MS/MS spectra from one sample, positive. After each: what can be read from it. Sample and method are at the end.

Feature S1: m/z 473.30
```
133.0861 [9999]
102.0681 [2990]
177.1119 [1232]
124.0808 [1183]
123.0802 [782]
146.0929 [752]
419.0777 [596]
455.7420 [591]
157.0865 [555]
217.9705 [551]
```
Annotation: Small ions: 157.0865 C8H13O3+, 133.0861 C6H13O3+. Often a marker: 133.0861 (polyethylene glycol unit); isomers are possible. No confident formula. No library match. Eluted at 206 s.

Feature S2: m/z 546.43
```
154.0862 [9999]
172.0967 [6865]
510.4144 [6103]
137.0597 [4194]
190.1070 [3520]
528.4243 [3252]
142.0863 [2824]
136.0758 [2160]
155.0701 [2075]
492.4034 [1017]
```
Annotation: Small ions: 154.0862 C8H12NO2+, 142.0863 C7H12NO2+, 136.0758 C8H10NO+. Often a marker: 136.0758 (tyrosine immonium); isomers are possible. No confident formula. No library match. Eluted at 409 s.

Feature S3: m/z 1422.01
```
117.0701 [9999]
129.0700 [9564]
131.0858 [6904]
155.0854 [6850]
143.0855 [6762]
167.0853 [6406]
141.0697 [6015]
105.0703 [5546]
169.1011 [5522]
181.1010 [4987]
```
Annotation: Small ions: 169.1011 C13H13+, 155.0854 C12H11+, 143.0855 C11H11+, 141.0697 C11H9+, 131.0858 C10H11+, 129.0700 C10H9+, 117.0701 C9H9+, 105.0703 C8H9+. No confident formula. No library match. Eluted at 460 s.

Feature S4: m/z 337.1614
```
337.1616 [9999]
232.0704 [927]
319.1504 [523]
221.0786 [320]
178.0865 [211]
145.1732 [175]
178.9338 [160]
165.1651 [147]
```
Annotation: No confident formula. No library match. Eluted at 135 s.

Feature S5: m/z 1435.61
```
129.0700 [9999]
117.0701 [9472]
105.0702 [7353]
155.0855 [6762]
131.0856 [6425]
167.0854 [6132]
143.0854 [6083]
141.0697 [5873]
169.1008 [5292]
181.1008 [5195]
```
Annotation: Small ions: 169.1008 C13H13+, 155.0855 C12H11+, 143.0854 C11H11+, 141.0697 C11H9+, 131.0856 C10H11+, 129.0700 C10H9+, 117.0701 C9H9+, 105.0702 C8H9+. No confident formula. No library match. Eluted at 456 s.

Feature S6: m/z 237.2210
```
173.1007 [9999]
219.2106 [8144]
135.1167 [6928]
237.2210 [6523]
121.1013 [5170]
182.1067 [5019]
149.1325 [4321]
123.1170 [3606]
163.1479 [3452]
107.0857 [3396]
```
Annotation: Small ions: 163.1479 C12H19+, 149.1325 C11H17+, 135.1167 C10H15+, 123.1170 C9H15+, 121.1013 C9H13+, 107.0857 C8H11+. No confident formula. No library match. Eluted at 361 s.

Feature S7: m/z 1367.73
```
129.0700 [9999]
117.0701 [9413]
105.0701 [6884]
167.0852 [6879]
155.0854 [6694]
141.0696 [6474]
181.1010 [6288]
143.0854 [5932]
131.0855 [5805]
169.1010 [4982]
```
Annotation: Small ions: 169.1010 C13H13+, 155.0854 C12H11+, 143.0854 C11H11+, 141.0696 C11H9+, 131.0855 C10H11+, 129.0700 C10H9+, 117.0701 C9H9+, 105.0701 C8H9+. No confident formula. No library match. Eluted at 458 s.

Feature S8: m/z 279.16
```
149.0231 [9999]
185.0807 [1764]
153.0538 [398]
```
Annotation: No confident formula. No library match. Eluted at 83 s.

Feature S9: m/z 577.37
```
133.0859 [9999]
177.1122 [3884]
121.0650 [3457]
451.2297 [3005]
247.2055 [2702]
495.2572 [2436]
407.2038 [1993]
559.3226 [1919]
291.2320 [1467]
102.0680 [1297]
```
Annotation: Small ions: 133.0859 C6H13O3+, 121.0650 C8H9O+. Often a marker: 133.0859 (polyethylene glycol unit); isomers are possible. No confident formula. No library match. Eluted at 334 s.

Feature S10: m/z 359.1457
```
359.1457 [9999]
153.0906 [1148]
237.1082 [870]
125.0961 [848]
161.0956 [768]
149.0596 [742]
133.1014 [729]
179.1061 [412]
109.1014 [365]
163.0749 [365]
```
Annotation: Small ions: 133.1014 C10H13+, 125.0961 C8H13O+, 109.1014 C8H13+. No confident formula. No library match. Eluted at 264 s.

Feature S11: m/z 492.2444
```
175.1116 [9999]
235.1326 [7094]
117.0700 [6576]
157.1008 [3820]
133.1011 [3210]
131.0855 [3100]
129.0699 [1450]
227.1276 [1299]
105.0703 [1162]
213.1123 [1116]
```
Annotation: Small ions: 157.1008 C12H13+, 133.1011 C10H13+, 131.0855 C10H11+, 129.0699 C10H9+, 117.0700 C9H9+, 105.0703 C8H9+. No confident formula. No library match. Eluted at 224 s.

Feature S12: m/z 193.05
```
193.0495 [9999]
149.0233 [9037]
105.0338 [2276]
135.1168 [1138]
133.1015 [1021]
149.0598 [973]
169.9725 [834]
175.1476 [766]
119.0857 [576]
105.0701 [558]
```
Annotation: Small ions: 105.0701 C8H9+. No confident formula. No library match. Eluted at 250 s.

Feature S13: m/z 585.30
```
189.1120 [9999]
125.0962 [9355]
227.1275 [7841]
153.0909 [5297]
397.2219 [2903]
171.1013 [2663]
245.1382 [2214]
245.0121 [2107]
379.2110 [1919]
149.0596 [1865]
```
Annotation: Small ions: 125.0962 C8H13O+. No confident formula. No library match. Eluted at 288 s.

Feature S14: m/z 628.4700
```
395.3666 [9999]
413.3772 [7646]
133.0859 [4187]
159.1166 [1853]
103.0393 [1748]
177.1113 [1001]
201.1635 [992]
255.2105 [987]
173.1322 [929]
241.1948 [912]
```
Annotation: Small ions: 173.1322 C13H17+, 159.1166 C12H15+, 133.0859 C6H13O3+, 103.0393 C4H7O3+. Often a marker: 133.0859 (polyethylene glycol unit); isomers are possible. No confident formula. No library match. Eluted at 370 s.

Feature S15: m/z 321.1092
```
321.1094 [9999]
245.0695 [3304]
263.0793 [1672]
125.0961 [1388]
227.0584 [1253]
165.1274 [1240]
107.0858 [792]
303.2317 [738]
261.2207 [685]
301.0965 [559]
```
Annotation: Small ions: 165.1274 C11H17O+, 125.0961 C8H13O+, 107.0858 C8H11+. No confident formula. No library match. Eluted at 285 s.

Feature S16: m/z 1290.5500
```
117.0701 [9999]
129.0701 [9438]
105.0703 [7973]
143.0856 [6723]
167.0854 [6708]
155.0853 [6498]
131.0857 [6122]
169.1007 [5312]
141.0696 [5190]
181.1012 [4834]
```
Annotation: Small ions: 169.1007 C13H13+, 155.0853 C12H11+, 143.0856 C11H11+, 141.0696 C11H9+, 131.0857 C10H11+, 129.0701 C10H9+, 117.0701 C9H9+, 105.0703 C8H9+. No confident formula. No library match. Eluted at 454 s.

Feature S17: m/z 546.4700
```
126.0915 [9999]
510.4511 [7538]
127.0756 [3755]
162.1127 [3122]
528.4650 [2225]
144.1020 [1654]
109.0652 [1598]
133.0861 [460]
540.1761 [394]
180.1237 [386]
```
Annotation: Small ions: 162.1127 C7H16NO3+, 144.1020 C7H14NO2+, 127.0756 C7H11O2+, 126.0915 C7H12NO+, 109.0652 C7H9O+. No confident formula. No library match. Eluted at 444 s.

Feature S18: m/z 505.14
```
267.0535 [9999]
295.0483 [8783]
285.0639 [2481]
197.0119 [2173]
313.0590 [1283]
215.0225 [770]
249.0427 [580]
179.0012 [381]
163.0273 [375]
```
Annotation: No confident formula. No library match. Eluted at 171 s.

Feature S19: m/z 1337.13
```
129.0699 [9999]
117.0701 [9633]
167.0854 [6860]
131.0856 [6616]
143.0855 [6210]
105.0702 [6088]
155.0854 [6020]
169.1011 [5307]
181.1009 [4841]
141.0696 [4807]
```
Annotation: Small ions: 169.1011 C13H13+, 155.0854 C12H11+, 143.0855 C11H11+, 141.0696 C11H9+, 131.0856 C10H11+, 129.0699 C10H9+, 117.0701 C9H9+, 105.0702 C8H9+. No confident formula. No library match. Eluted at 459 s.

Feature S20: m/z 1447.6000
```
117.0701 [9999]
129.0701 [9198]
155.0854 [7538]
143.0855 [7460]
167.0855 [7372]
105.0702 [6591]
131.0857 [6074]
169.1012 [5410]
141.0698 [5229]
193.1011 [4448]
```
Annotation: Small ions: 169.1012 C13H13+, 155.0854 C12H11+, 143.0855 C11H11+, 141.0698 C11H9+, 131.0857 C10H11+, 129.0701 C10H9+, 117.0701 C9H9+, 105.0702 C8H9+. No confident formula. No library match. Eluted at 459 s.

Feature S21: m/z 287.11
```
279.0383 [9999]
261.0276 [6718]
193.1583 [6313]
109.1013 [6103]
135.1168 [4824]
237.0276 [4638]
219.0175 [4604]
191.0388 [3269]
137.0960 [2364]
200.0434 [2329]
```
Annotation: Small ions: 135.1168 C10H15+, 109.1013 C8H13+. No confident formula. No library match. Eluted at 158 s.

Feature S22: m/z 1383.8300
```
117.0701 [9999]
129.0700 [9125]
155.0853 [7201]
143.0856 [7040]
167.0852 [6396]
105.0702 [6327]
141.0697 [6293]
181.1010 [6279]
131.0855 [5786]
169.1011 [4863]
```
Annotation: Small ions: 169.1011 C13H13+, 155.0853 C12H11+, 143.0856 C11H11+, 141.0697 C11H9+, 131.0855 C10H11+, 129.0700 C10H9+, 117.0701 C9H9+, 105.0702 C8H9+. No confident formula. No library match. Eluted at 460 s.

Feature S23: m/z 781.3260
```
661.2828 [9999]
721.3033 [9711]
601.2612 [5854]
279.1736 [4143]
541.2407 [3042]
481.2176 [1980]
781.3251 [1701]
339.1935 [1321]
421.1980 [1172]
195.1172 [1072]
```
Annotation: No confident formula. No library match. Eluted at 278 s.

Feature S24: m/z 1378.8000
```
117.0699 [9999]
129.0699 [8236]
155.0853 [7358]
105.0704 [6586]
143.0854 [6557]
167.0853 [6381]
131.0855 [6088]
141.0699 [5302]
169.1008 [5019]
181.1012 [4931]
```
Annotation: Small ions: 169.1008 C13H13+, 155.0853 C12H11+, 143.0854 C11H11+, 141.0699 C11H9+, 131.0855 C10H11+, 129.0699 C10H9+, 117.0699 C9H9+, 105.0704 C8H9+. No confident formula. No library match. Eluted at 456 s.

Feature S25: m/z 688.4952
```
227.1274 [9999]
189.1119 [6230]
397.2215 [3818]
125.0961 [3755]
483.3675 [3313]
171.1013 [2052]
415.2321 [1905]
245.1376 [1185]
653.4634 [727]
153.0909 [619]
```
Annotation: Small ions: 125.0961 C8H13O+. No confident formula. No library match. Eluted at 452 s.

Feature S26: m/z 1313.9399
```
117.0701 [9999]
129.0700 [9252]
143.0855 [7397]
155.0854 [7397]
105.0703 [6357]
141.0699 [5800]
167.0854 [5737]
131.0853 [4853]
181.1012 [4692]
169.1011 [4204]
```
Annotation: Small ions: 169.1011 C13H13+, 155.0854 C12H11+, 143.0855 C11H11+, 141.0699 C11H9+, 131.0853 C10H11+, 129.0700 C10H9+, 117.0701 C9H9+, 105.0703 C8H9+. No confident formula. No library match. Eluted at 455 s.

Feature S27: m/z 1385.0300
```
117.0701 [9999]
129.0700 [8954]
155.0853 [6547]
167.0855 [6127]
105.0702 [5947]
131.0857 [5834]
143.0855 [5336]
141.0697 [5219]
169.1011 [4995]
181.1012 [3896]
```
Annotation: Small ions: 169.1011 C13H13+, 155.0853 C12H11+, 143.0855 C11H11+, 141.0697 C11H9+, 131.0857 C10H11+, 129.0700 C10H9+, 117.0701 C9H9+, 105.0702 C8H9+. No confident formula. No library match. Eluted at 460 s.

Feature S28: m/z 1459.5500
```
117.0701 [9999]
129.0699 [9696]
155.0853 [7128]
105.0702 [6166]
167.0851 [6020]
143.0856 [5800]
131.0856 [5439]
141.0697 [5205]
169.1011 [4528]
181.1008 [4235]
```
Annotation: Small ions: 169.1011 C13H13+, 155.0853 C12H11+, 143.0856 C11H11+, 141.0697 C11H9+, 131.0856 C10H11+, 129.0699 C10H9+, 117.0701 C9H9+, 105.0702 C8H9+. No confident formula. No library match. Eluted at 461 s.

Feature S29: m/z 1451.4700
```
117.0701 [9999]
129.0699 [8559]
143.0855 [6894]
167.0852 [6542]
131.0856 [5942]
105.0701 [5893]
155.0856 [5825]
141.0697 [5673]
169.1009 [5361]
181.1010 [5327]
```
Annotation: Small ions: 169.1009 C13H13+, 155.0856 C12H11+, 143.0855 C11H11+, 141.0697 C11H9+, 131.0856 C10H11+, 129.0699 C10H9+, 117.0701 C9H9+, 105.0701 C8H9+. No confident formula. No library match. Eluted at 461 s.

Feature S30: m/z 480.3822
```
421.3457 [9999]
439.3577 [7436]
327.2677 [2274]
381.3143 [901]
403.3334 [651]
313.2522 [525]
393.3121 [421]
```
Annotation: No confident formula. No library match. Eluted at 450 s.

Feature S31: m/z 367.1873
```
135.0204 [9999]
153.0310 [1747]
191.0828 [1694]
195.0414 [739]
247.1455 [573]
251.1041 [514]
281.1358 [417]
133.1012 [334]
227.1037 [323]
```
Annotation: No confident formula. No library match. Eluted at 267 s.

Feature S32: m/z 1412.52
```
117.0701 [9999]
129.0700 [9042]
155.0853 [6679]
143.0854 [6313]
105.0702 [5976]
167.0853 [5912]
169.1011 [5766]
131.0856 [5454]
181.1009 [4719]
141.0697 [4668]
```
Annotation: Small ions: 169.1011 C13H13+, 155.0853 C12H11+, 143.0854 C11H11+, 141.0697 C11H9+, 131.0856 C10H11+, 129.0700 C10H9+, 117.0701 C9H9+, 105.0702 C8H9+. No confident formula. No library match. Eluted at 460 s.

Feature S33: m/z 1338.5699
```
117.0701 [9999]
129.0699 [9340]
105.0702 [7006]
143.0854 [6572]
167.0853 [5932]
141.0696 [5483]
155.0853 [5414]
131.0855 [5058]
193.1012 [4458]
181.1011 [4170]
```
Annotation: Small ions: 155.0853 C12H11+, 143.0854 C11H11+, 141.0696 C11H9+, 131.0855 C10H11+, 129.0699 C10H9+, 117.0701 C9H9+, 105.0702 C8H9+. No confident formula. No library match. Eluted at 458 s.

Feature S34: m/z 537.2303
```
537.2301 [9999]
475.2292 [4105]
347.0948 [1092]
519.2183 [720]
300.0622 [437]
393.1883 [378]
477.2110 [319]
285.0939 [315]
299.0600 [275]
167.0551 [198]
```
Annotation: No confident formula. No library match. Eluted at 183 s.

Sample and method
Listed for the study as a whole: Homo sapiens, Felis catus
Acquired on: qExactive
Sample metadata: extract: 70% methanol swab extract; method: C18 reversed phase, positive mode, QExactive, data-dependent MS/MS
Project: Fermentation Festival Samples GNPS
MassIVE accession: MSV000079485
